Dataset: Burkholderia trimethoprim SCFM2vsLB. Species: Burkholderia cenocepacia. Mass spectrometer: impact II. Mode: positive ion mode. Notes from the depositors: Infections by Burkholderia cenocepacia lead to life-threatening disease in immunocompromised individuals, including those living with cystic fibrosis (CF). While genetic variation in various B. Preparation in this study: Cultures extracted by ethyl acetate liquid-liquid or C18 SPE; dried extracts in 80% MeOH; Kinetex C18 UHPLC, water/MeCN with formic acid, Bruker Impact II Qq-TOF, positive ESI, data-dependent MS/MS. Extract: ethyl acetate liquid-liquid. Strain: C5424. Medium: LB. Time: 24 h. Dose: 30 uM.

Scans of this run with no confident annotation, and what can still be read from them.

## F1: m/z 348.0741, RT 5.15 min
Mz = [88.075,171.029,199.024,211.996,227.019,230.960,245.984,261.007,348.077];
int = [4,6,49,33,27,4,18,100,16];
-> Ion formula probably C14H22NO3S3+. A better scan would help confirm this. (p = 0.84).
Peak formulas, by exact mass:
- 348.077 C14H22NO3S3+ (precursor)
- 261.007 C10H13O2S3+
- 230.960 C8H7O2S3+
- 227.019 C10H11O2S2+
- 199.024 C9H11OS2+
- 171.029 C8H11S2+

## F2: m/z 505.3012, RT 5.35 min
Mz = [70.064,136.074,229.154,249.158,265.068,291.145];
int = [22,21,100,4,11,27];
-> [M+H]+ of C26H40N4O6; a weak lead is CCC(C)C(NC(=O)C1CCCN1C(=O)C(NC(=O)C(N)Cc1ccc(O)cc1)C(C)CC)C(=O)O or something close to it. (p = 0.53).
Ranked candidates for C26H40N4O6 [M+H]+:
- CCC(C)C(NC(=O)C1CCCN1C(=O)C(NC(=O)C(N)Cc1ccc(O)cc1)C(C)CC)C(=O)O, p=10%
- something else, p=90%
Peak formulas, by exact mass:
- 291.145 C14H19N4O3+
- 265.068 C13H13O6+
- 229.154 C11H21N2O3+
- 136.074 C8H10NO+
- 70.064 C4H8N+

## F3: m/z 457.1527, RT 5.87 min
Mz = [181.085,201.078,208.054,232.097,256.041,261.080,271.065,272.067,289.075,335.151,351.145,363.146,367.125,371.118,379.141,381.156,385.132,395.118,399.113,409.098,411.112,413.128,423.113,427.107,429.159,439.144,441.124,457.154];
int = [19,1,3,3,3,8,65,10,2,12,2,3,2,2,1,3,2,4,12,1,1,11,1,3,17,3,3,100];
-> C22H25N4O5S+; most likely C22H24N4O5S as [M+H]+. No structure assigned. (p = 0.86).
Peak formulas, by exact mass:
- 457.154 C22H25N4O5S+ (precursor)
- 429.159 C21H25N4O4S+
- 427.107 C20H19N4O5S+
- 413.128 C20H21N4O4S+
- 399.113 C19H19N4O4S+
- 395.118 C20H19N4O3S+
- 208.054 C9H10N3OS+
- 181.085 C10H13O3+
